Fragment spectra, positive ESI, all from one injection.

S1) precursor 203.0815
mz:76.032 y:69
mz:78.996 y:56
mz:82.030 y:56
mz:84.961 y:47
mz:98.955 y:71
mz:105.031 y:63
mz:116.051 y:70
mz:119.028 y:51
mz:119.036 y:52
mz:129.044 y:49 ann:C8H5N2+ (C3H6O2 lost)
mz:130.040 y:117
mz:131.060 y:125
mz:132.043 y:43
mz:142.051 y:52
mz:155.061 y:63 ann:C10H7N2+ (CH4O2 lost)
mz:157.077 y:93 ann:C10H9N2+ (CH2O2 lost)
mz:162.999 y:48
mz:175.087 y:51 ann:C10H11N2O+ (CO lost)
mz:184.066 y:81
mz:185.072 y:999 ann:C11H9N2O+ (H2O lost)
mz:186.078 y:128
mz:203.081 y:401 ann:C11H11N2O2+ precursor
Assignment: [M+H]+ of C11H10N2O2; best candidate, uncertain: Vasicinone, O=c1c2ccccc2nc2n1CCC2O. RT = 28.4 min.
Structure candidates for C11H10N2O2 [M+H]+, most likely first: Vasicinone, O=c1c2ccccc2nc2n1CCC2O (57%) | 2,3-dimethylquinoxaline-5-carboxylic acid, Cc1nc2cccc(C(=O)O)c2nc1C (4%) | something else (39%)

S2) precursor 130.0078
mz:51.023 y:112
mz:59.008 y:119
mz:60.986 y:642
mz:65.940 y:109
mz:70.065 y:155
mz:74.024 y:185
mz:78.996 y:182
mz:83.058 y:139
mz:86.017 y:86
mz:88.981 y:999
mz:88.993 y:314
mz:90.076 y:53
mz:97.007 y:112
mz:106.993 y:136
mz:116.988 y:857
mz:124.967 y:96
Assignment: Fragments with one fitting formula: 51.023 C4H3+. RT = 28.4 min

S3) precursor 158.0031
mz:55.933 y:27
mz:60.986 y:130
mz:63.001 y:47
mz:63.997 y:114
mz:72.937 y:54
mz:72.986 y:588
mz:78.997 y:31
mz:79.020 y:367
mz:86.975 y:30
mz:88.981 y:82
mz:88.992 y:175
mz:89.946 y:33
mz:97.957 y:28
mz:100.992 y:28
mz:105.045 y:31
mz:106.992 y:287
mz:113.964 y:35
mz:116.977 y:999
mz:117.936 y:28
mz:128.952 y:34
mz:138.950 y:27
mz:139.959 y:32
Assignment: Likely inorganic or metal-containing ion. RT = 28.2 min

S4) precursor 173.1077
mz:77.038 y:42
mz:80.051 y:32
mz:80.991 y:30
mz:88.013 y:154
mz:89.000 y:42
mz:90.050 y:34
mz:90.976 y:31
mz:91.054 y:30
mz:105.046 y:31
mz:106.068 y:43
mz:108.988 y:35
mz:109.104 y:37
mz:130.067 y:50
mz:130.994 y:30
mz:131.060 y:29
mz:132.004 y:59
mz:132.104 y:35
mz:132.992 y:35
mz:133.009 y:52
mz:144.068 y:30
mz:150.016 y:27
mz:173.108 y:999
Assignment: Tentative composition C11H13N2+. This scan alone may not settle the call. RT = 28.4 min

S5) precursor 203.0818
mz:77.039 y:104 ann:C6H5+ phenyl
mz:82.027 y:77
mz:83.015 y:117
mz:84.959 y:188
mz:92.051 y:90
mz:98.944 y:90
mz:103.043 y:73
mz:105.045 y:56 ann:C6H5N2+ (C5H6O2 lost)
mz:116.976 y:56
mz:117.057 y:90
mz:129.046 y:65 ann:C8H5N2+ (C3H6O2 lost)
mz:130.066 y:261 ann:C9H8N+ (C2H3NO2 lost)
mz:144.047 y:86
mz:147.053 y:83
mz:155.058 y:121
mz:157.078 y:100
mz:158.062 y:60
mz:171.010 y:69
mz:175.050 y:65 ann:C9H7N2O2+ (C2H4 lost)
mz:185.071 y:999 ann:C11H9N2O+ (H2O lost)
mz:186.073 y:259
mz:203.082 y:409 ann:C11H11N2O2+ precursor
Assignment: Likely Vasicinone, O=c1c2ccccc2nc2n1CCC2O (C11H10N2O2, [M+H]+). Class: Diazanaphthalenes. This scan alone may not settle the call. RT = 28.2 min.
Structure candidates for C11H10N2O2 [M+H]+, most likely first: Vasicinone, O=c1c2ccccc2nc2n1CCC2O (83%) | something else (17%)

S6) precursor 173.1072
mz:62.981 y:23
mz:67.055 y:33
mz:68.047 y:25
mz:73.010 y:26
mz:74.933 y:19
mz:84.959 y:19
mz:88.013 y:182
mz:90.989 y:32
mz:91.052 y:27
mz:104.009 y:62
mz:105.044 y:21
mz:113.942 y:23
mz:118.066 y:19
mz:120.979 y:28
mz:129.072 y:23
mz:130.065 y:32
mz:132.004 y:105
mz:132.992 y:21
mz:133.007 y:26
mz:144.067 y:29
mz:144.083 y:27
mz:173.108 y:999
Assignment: Tentative composition C11H13N2+. RT = 28.4 min

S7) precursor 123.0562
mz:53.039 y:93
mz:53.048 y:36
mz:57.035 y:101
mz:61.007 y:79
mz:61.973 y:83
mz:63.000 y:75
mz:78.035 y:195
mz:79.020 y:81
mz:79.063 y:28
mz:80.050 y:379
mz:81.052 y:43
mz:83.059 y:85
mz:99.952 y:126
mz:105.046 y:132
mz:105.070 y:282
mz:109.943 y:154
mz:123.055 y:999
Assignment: Neutral losses: H2O to 105.046, HNCO to 80.050, CH3NO to 78.035. Fragments with one fitting formula: 80.050 C5H6N+, 53.039 C4H5+. RT = 28.3 min

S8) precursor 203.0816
mz:54.032 y:105
mz:56.965 y:112
mz:71.011 y:76
mz:77.041 y:207
mz:82.027 y:79
mz:102.033 y:72
mz:105.029 y:81
mz:105.047 y:74
mz:115.056 y:86
mz:117.056 y:143 ann:C8H7N+•
mz:129.065 y:62
mz:130.041 y:148 ann:C9H6O+•
mz:130.066 y:67 ann:C9H8N+ (C2H3NO2 lost)
mz:140.049 y:165 ann:C10H6N+ (CH5NO2 lost)
mz:156.071 y:83
mz:158.001 y:86
mz:160.983 y:131
mz:174.066 y:79
mz:184.097 y:79
mz:185.072 y:999 ann:C11H9N2O+ (H2O lost)
mz:186.074 y:79
mz:203.081 y:906 ann:C11H11N2O2+ precursor
Assignment: [M+H]+ of C11H10N2O2; best candidate, uncertain: Vasicinone, O=c1c2ccccc2nc2n1CCC2O. Class: Diazanaphthalenes. RT = 28.4 min.
Structure candidates for C11H10N2O2 [M+H]+, most likely first: Vasicinone, O=c1c2ccccc2nc2n1CCC2O (61%) | something else (39%)

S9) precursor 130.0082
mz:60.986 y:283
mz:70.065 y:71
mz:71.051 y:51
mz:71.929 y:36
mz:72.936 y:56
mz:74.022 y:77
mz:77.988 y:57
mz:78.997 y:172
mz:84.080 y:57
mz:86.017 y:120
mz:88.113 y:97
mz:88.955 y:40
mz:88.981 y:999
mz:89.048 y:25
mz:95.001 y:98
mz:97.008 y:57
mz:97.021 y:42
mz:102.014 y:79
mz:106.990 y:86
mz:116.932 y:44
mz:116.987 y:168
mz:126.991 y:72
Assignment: Not annotated. RT = 28.3 min

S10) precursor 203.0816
mz:51.021 y:59
mz:53.037 y:64
mz:56.964 y:98
mz:76.031 y:77
mz:77.038 y:162
mz:80.011 y:61
mz:84.958 y:50
mz:102.035 y:80 ann:C7H4N+
mz:103.053 y:62
mz:104.052 y:52
mz:112.048 y:46
mz:113.038 y:66 ann:C9H5+ (C2H6N2O2 lost)
mz:116.049 y:153 ann:C8H6N+ (C3H5NO2 lost)
mz:128.050 y:93 ann:C9H6N+ (C2H5NO2 lost)
mz:130.066 y:201 ann:C9H8N+ (C2H3NO2 lost)
mz:144.048 y:57
mz:155.065 y:119
mz:156.057 y:62
mz:156.069 y:146
mz:185.072 y:999 ann:C11H9N2O+ (H2O lost)
mz:186.073 y:102
mz:203.083 y:518 ann:C11H11N2O2+ precursor
Assignment: [M+H]+ of C11H10N2O2; best candidate, uncertain: Vasicinone, O=c1c2ccccc2nc2n1CCC2O. RT = 28.4 min.
Structure candidates for C11H10N2O2 [M+H]+, most likely first: Vasicinone, O=c1c2ccccc2nc2n1CCC2O (61%) | something else (39%)

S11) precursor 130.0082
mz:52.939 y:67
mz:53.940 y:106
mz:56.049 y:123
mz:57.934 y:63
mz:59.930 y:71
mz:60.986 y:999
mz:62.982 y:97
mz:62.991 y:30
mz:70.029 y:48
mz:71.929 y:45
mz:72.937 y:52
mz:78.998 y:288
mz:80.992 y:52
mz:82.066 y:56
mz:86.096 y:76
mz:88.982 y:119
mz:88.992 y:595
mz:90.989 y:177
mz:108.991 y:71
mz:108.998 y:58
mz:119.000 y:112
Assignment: Unknown. RT = 28.3 min

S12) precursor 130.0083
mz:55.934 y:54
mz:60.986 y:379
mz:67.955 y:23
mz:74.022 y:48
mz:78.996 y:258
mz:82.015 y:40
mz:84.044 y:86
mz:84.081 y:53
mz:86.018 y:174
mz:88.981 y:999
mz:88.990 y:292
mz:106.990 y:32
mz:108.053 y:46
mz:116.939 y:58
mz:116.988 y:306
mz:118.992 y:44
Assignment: Neutral losses: CO2 to 86.018. RT = 28.3 min

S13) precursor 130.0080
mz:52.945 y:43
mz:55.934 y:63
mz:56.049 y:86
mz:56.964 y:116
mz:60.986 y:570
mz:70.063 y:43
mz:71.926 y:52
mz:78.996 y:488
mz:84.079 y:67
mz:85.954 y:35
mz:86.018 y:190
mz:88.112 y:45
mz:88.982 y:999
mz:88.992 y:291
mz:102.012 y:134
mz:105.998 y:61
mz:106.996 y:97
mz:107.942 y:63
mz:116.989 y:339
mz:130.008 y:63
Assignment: Neutral losses: CO to 102.012, CO2 to 86.018. RT = 28.3 min

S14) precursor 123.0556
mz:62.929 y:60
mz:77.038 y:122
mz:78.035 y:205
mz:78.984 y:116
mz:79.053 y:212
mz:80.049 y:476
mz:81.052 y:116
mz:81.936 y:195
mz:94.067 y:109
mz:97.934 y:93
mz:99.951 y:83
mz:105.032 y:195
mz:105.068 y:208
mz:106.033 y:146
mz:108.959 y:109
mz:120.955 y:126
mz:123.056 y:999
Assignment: C6H7N2O+; most likely C6H6N2O as [M+H]+. No structure assigned. RT = 28.3 min

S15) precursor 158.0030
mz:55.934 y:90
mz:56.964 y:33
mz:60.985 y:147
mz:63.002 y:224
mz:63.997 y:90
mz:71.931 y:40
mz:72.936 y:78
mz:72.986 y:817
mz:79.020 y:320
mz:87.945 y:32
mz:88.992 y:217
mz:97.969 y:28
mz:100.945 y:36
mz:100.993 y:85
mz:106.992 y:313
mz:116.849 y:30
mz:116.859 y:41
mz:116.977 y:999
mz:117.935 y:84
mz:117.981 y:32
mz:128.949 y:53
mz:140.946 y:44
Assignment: Likely inorganic or metal-containing ion. RT = 28.3 min

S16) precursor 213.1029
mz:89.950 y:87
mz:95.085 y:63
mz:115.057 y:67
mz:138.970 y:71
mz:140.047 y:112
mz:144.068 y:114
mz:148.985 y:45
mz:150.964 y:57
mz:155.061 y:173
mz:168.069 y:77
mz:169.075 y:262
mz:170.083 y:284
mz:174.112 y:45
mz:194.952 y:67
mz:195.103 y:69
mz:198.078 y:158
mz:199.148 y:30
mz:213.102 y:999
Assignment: Ion formula C13H13N2O+; adduct and structure open. RT = 28.2 min

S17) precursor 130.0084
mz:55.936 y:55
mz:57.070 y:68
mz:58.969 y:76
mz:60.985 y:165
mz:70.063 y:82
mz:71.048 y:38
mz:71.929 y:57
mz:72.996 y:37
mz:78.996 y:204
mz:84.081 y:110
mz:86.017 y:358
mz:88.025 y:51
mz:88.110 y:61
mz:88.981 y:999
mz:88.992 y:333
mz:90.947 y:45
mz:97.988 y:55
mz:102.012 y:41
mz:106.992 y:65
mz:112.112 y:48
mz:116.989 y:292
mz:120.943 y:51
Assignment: Not annotated. RT = 28.4 min

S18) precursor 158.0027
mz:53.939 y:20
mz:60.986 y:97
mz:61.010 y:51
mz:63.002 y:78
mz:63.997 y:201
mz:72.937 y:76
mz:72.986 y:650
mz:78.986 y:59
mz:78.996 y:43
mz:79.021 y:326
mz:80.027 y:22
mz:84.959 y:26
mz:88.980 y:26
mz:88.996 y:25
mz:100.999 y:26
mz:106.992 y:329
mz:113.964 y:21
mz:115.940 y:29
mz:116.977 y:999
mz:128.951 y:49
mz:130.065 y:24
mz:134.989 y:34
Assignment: Likely inorganic or metal-containing ion. RT = 28.3 min

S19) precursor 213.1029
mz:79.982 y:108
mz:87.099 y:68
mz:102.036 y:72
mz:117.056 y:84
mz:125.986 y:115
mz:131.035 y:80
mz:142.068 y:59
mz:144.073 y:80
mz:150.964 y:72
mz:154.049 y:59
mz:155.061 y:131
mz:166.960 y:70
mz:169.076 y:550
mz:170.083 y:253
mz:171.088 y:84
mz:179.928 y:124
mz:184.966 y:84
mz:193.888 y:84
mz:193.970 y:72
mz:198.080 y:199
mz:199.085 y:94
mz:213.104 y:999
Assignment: [M+H]+ of C13H12N2O; best candidate, uncertain: Harmine, COc1ccc2c(c1)[nH]c1c(C)nccc12. RT = 28.4 min

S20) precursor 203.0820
mz:50.015 y:79
mz:66.032 y:67
mz:75.021 y:68
mz:77.038 y:67 ann:C6H5+
mz:82.028 y:100 ann:C4H4NO+
mz:91.055 y:75 ann:C7H7+
mz:103.055 y:104 ann:C8H7+
mz:105.044 y:63
mz:125.038 y:56
mz:128.052 y:67
mz:130.041 y:158 ann:C9H6O+•
mz:130.065 y:97 ann:C9H8N+ (C2H3NO2 lost)
mz:131.069 y:63
mz:142.060 y:61
mz:145.014 y:61
mz:157.078 y:84
mz:160.989 y:58
mz:161.073 y:65
mz:167.059 y:74
mz:185.072 y:999 ann:C11H9N2O+ (H2O lost)
mz:186.078 y:74
mz:203.082 y:458 ann:C11H11N2O2+ precursor
Assignment: [M+H]+ of C11H10N2O2; best candidate, uncertain: Vasicinone, O=c1c2ccccc2nc2n1CCC2O. RT = 28.2 min.
Structure candidates for C11H10N2O2 [M+H]+, most likely first: Vasicinone, O=c1c2ccccc2nc2n1CCC2O (61%) | something else (39%)

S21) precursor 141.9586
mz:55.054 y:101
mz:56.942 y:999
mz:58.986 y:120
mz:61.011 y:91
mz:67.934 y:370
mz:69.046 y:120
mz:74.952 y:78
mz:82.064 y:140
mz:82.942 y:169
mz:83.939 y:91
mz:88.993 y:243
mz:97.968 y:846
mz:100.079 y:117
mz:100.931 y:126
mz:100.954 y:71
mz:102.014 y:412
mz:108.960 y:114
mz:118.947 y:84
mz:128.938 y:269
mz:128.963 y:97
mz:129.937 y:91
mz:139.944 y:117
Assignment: Likely inorganic or metal-containing ion. RT = 28.3 min

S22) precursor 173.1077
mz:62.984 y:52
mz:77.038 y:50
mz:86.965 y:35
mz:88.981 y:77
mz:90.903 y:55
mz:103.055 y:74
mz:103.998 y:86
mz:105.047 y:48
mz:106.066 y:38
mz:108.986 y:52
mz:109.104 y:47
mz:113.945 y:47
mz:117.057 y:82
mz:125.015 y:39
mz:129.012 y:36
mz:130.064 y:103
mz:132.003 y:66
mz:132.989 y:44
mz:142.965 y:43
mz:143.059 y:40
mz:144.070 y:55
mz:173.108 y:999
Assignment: Tentative composition C11H13N2+. This scan alone may not settle the call. RT = 28.4 min

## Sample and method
Organism or sample type: Pseudomonas aeruginosa
Mass spectrometer: timsTOF Pro
Sample metadata: material: bacterial cell pellet; extract: methanol; strain: isolate F2165; time: grown to OD600 about 2; method: reversed-phase C18 LC-MS, ESI positive, timsTOF Pro; medium: LB medium
Dataset: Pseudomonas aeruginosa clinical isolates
